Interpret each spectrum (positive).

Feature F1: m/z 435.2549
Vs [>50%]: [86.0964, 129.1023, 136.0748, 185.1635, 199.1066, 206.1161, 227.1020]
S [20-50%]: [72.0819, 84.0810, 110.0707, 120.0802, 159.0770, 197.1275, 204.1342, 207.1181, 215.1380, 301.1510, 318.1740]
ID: By mass alone: 86.0964 C5H12N+, 84.0810 C5H10N+, 72.0819 C4H10N+. No formula scored well. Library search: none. RT 187 s.

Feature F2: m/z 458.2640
Vs [>50%]: [120.0805 [C8H10N+], 136.0754 [C8H10NO+], 206.1176 [C12H16NO2+], 246.1226 [C13H16N3O2+], 247.1089]
S [20-50%]: [86.0970 [C5H12N+], 166.0856 [C9H12NO2+], 202.0847 [C12H12NO2+], 222.1115 [C12H16NO3+], 323.0902, 458.2623 [C25H36N3O5+ (precursor)]]
M [5-20%]: [110.0711 [C5H8N3+], 129.1031 [C6H13N2O+], 130.0861 [C6H12NO2+], 147.1115 [C6H15N2O2+], 173.1262 [C8H17N2O2+], 201.1218 [C9H17N2O3+], 264.1331 [C13H18N3O3+ loss of C12H18O2]]
ID: C25H36N3O5+; most likely C25H35N3O5 as [M+H]+. No structure assigned. Likely class: Phenols. This scan alone may not settle the call. (p = 0.83). RT 188 s.

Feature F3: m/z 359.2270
Vs [>50%]: [86.0965 [C5H12N+], 200.1392 [C9H18N3O2+ loss of C7H13NO3], 212.0909 [C10H14NO4+ loss of C6H17N3O]]
S [20-50%]: [110.0707 [C5H8N3+], 141.1013 [C7H13N2O+], 155.1171 [C8H15N2O+], 166.0867 [C9H12NO2+ loss of C7H19N3O3], 183.1120 [C9H15N2O2+ loss of C7H16N2O3], 187.1062 [C8H15N2O3+ loss of C8H16N2O2], 188.0690 [C11H10NO2+ loss of C5H21N3O3], 229.1166 [C10H17N2O4+ loss of C6H14N2O], 229.1522 [C11H21N2O3+ loss of C5H10N2O2]]
M [5-20%]: [70.0660 [C4H8N+], 87.0556 [C3H7N2O+], 120.0807 [C8H10N+], 129.1021 [C6H13N2O+], 228.1332 [C10H18N3O3+ loss of C6H13NO2], 246.1420 [C10H20N3O4+ loss of C6H11NO]]
ID: Tentatively Leu-Asn-Ile, CCC(C)C(NC(=O)C(CC(N)=O)NC(=O)C(N)CC(C)C)C(=O)O or a related isomer (C16H30N4O5, [M+H]+). (p = 0.51). RT 189 s.
Candidates for C16H30N4O5 [M+H]+, with the chance of each: Leu-Asn-Ile, CCC(C)C(NC(=O)C(CC(N)=O)NC(=O)C(N)CC(C)C)C(=O)O: 0.16; Ile-Asn-Ile, CCC(C)C(N)C(=O)NC(CC(N)=O)C(=O)NC(C(=O)O)C(C)CC: 0.12; Ile-Asn-Leu, CCC(C)C(N)C(=O)NC(CC(N)=O)C(=O)NC(CC(C)C)C(=O)O: 0.07; Leu-Asn-Leu, CC(C)CC(N)C(=O)NC(CC(N)=O)C(=O)NC(CC(C)C)C(=O)O: 0.06; none of these: 0.59

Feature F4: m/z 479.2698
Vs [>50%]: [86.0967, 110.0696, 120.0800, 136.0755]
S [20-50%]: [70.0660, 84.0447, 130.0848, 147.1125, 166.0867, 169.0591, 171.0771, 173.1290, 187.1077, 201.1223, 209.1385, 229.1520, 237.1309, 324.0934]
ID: By mass alone: 86.0967 C5H12N+, 84.0447 C4H6NO+, 70.0660 C4H8N+. No formula scored well. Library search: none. RT 190 s.

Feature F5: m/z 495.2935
Vs [>50%]: [493.2791, 495.2954 [C28H39N4O4+ (precursor)]]
S [20-50%]: [155.1173 [C8H15N2O+], 265.0850 [C17H13O3+], 466.2685 [C27H36N3O4+ loss of CH3N]]
M [5-20%]: [86.0967 [C5H12N+], 112.1117 [C7H14N+], 120.0804 [C8H10N+], 129.1372 [C7H17N2+], 225.0908 [C15H13O2+], 229.2018 [C11H25N4O+], 251.0704 [C16H11O3+], 266.0877, 421.2113 [C25H29N2O4+ loss of C3H10N2], 452.2529 [C26H34N3O4+ loss of C2H5N], 464.2544 [C27H34N3O4+ loss of CH5N], 467.2711, 478.2688 [C28H36N3O4+ loss of NH3]]
ID: Best ion formula, uncertain: C28H39N4O4+. This scan alone may not settle the call. (p = 0.73). RT 191 s.
Candidates for C28H38N4O4 [M+H]+, with the chance of each: O=C1CC2NCCCNCCCCN(CCCN1)C(=O)CCc1ccc(O)c(c1)Oc1ccc2cc1 (in silico): 0.11; none of these: 0.89

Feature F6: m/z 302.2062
Vs [>50%]: [86.0964 [C5H12N+]]
S [20-50%]: [110.0705 [C5H8N3+ loss of C9H20O4], 120.0801 [C8H10N+ loss of C6H18N2O4], 129.1019 [C6H13N2O+ loss of C8H15NO3], 130.0654 [C9H8N+ loss of C5H20N2O4], 132.1004 [C6H14NO2+ loss of C8H14N2O2], 143.1175 [C7H15N2O+ loss of C7H13NO3]]
M [5-20%]: [72.0810 [C4H10N+], 84.0810 [C5H10N+], 103.0547 [C8H7+ loss of C6H21N3O4], 112.0874 [C5H10N3+ loss of C9H18O4], 123.0444 [C7H7O2+ loss of C7H21N3O2], 136.0782, 156.1026 [C8H14NO2+ loss of C6H14N2O2], 175.1150, 218.1546, 253.1620, 263.1403]
ID: C14H28N3O4+; most likely C14H27N3O4 as [M+H]+. No structure assigned. This scan alone may not settle the call. (p = 0.93). RT 192 s.

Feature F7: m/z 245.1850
Vs [>50%]: [146.0359, 155.1164 [C8H15N2O+ loss of C4H10O2]]
S [20-50%]: [72.0810 [C4H10N+ loss of C8H15NO3], 84.0813 [C5H10N+ loss of C7H15NO3], 86.0968 [C5H12N+ loss of C7H13NO3], 91.0541 [C7H7+ loss of C5H18N2O3], 112.1120 [C7H14N+ loss of C5H11NO3], 117.0333 [C8H5O+ loss of C4H20N2O2], 118.0406, 119.0486 [C8H7O+ loss of C4H18N2O2], 119.0857 [C9H11+ loss of C3H14N2O3], 120.0560, 145.0274, 146.1157 [C7H16NO2+ loss of C5H9NO], 225.0898]
M [5-20%]: [113.0695 [C5H9N2O+ loss of C7H16O2], 132.0386, 147.0418]
ID: C12H25N2O3+; most likely C12H24N2O3 as [M+H]+. No structure assigned. This scan alone may not settle the call. (p = 0.91). RT 193 s.

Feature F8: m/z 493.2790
Vs [>50%]: [265.0852 [C17H13O3+], 493.2799 [C28H37N4O4+ (precursor)]]
S [20-50%]: [136.0751 [C8H10NO+], 155.1168 [C8H15N2O+], 229.1537 [C11H21N2O3+], 229.2015 [C11H25N4O+], 251.0698 [C16H11O3+], 466.2681 [C27H36N3O4+ loss of HCN]]
M [5-20%]: [112.1117 [C7H14N+], 120.0802 [C8H10N+], 215.1381 [C10H19N2O3+], 219.0564, 237.1230 [C12H17N2O3+], 266.0884, 279.1320 [C14H19N2O4+], 450.2368 [C26H32N3O4+ loss of C2H5N], 464.2523 [C27H34N3O4+ loss of CH3N], 478.2697]
ID: Best ion formula, uncertain: C28H37N4O4+. (p = 0.59). RT 194 s.
Candidates for C28H36N4O4 [M+H]+, with the chance of each: O=C1C2c3cc(ccc3OC2c2ccc(O)cc2)C2CC(O)=NCCCN1CCCCNCCCN2: 0.40; none of these: 0.60

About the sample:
Organism: Mus musculus
Instrument: maXis
Preparation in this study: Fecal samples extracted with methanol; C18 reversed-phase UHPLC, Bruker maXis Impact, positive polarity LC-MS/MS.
Extract: methanol
Method: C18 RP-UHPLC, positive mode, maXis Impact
Material: feces
Dataset: SEED Mouse Fecal
Accession: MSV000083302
